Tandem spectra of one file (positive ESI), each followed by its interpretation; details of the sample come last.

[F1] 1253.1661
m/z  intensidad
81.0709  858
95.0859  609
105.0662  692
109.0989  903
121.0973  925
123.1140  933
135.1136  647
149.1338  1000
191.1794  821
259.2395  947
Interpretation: Small ions: 121.0973 C4H13N2O2+, 95.0859 C7H11+. No confident formula. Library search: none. Retention 12.3 min.

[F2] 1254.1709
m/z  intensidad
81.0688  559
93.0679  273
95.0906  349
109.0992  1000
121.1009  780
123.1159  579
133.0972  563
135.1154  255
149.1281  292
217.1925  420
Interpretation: Small ions: 149.1281 C6H17N2O2+, 133.0972 C5H13N2O2+, 123.1159 C9H15+, 121.1009 C9H13+. No confident formula. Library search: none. Retention 12.3 min.

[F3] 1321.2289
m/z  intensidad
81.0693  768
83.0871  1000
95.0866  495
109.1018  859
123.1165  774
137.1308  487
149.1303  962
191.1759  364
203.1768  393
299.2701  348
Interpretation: Small ions: 123.1165 C9H15+, 81.0693 C6H9+. No confident formula. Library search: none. Retention 12.3 min.

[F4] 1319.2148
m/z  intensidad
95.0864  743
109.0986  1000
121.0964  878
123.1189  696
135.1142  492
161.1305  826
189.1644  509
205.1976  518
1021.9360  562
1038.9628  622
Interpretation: Small ions: 121.0964 C4H13N2O2+. No confident formula. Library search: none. Retention 12.3 min.

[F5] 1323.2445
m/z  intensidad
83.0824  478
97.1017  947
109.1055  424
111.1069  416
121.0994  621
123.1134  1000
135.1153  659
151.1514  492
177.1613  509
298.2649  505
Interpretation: Small ions: 97.1017 C7H13+. No confident formula. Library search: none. Retention 12.4 min.

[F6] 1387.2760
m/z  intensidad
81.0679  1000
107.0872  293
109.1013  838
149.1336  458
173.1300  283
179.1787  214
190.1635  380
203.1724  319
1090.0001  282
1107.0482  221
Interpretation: Small ions: 109.1013 C8H13+. No confident formula. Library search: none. Retention 12.4 min.

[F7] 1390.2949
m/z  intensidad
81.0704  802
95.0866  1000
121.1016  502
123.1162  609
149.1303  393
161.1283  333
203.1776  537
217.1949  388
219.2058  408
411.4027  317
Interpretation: Small ions: 161.1283 C7H17N2O2+, 123.1162 C9H15+, 121.1016 C9H13+, 81.0704 C6H9+. No confident formula. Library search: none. Retention 12.4 min.

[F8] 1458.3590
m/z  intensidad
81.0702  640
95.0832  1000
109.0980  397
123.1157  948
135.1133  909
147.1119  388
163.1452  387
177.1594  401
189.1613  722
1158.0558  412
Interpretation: Small ions: 147.1119 C6H15N2O2+, 81.0702 C6H9+. No confident formula. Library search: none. Retention 12.4 min.

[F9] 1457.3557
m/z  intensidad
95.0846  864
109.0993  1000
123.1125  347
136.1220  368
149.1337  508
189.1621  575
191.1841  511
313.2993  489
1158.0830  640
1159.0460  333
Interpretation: Small ions: 95.0846 C7H11+. No confident formula. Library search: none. Retention 12.4 min.

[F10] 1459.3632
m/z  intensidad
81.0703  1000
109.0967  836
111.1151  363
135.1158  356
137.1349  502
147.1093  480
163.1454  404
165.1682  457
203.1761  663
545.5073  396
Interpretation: Small ions: 135.1158 C10H15+, 81.0703 C6H9+. No confident formula. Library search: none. Retention 12.5 min.

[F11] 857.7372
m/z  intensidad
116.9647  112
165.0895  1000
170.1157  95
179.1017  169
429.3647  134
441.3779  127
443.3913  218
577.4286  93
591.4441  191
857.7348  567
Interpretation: Best ion formula, uncertain: C58H97O4+. A better scan would help confirm this. Retention 12.5 min.

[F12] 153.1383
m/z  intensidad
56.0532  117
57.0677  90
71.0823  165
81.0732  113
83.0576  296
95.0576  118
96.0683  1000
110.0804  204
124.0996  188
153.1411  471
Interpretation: Best ion formula, uncertain: C9H17N2+. Retention 12.5 min.

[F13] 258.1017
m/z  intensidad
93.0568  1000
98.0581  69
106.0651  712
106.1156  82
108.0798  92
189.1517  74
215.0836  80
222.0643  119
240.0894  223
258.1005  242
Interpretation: Mass differences fit H2O to 240.0894. Small ions: 106.0651 C7H8N+. No confident formula. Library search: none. Retention 12.5 min.

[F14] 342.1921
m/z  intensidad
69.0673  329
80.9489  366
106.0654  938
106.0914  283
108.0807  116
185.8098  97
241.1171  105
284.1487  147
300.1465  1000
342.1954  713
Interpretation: Small ions: 108.0807 C7H10N+, 106.0654 C7H8N+. No confident formula. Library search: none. Retention 12.5 min.

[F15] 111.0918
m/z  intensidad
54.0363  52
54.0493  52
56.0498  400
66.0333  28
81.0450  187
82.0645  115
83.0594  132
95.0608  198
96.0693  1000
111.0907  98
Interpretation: Ion formula C6H11N2+; adduct and structure open. Likely class: Azoles. Retention 12.6 min.
Peak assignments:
56.0498: C3H6N+ loss of C3H5N
81.0450: C4H5N2+ loss of C2H6
82.0645: C5H8N+ loss of CH3N
83.0594: C4H7N2+ loss of C2H4
95.0608: C5H7N2+ loss of CH4
111.0907: precursor

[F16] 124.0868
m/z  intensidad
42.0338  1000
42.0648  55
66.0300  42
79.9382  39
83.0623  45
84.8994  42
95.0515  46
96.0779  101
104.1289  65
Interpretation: [M+H]+ of C6H9N3; best candidate, uncertain: 3,3'-Iminobispropanenitrile, N#CCCNCCC#N. Retention 12.6 min.
Peak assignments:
42.0338: C2H4N+ loss of C4H6N2
Possible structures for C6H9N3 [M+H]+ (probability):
3,3'-Iminobispropanenitrile, N#CCCNCCC#N: 0.64
2,5-dimethylpyrimidin-4-amine, Cc1ncc(C)c(N)n1: 0.07
not listed: 0.29

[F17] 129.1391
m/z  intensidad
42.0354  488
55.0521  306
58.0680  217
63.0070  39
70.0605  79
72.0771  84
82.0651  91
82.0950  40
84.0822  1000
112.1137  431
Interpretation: Ion formula C7H17N2+; adduct and structure open. A better scan would help confirm this. Retention 12.7 min.

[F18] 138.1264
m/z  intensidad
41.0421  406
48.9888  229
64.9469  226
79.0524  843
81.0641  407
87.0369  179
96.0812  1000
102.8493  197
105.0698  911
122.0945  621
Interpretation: Mass differences fit C3H9N to 79.0524. Small ions: 96.0812 C6H10N+. No confident formula. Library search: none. Retention 12.7 min.

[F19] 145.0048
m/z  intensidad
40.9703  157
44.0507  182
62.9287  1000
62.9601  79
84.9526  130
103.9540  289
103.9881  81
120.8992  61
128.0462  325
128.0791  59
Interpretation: Likely inorganic or metal-containing ion. Retention 12.8 min.

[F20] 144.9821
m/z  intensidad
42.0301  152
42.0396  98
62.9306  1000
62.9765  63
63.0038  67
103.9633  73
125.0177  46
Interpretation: Likely inorganic or metal-containing ion. A better scan would help confirm this. Retention 13.8 min.

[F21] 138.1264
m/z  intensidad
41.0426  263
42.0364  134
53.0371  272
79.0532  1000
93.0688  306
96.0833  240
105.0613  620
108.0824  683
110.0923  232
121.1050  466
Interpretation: Mass differences fit C2H7N to 93.0688, C3H9N to 79.0532. No confident formula. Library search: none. Retention 13.9 min.

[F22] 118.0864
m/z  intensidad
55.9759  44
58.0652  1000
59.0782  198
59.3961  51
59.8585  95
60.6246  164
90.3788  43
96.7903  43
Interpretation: Ion formula C5H12NO2+; adduct and structure open. Retention 13.9 min.
Peak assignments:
58.0652: C3H8N+ loss of C2H4O2

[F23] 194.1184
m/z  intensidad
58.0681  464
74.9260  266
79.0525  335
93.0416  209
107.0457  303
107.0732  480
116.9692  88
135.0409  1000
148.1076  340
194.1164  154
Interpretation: Likely formula C11H15NO2 ([M+H]+, ion C11H16NO2+). Some main peaks are unassigned, so the spectrum may be mixed. Retention 14.0 min.

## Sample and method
Organism: Mus musculus
Method: Q-TOF positive mode, MS/MS, CSH column
Data set: Metabolomics Workbench ST000321 - GNPS - Effects of LGG on current drinkers gut metabolism
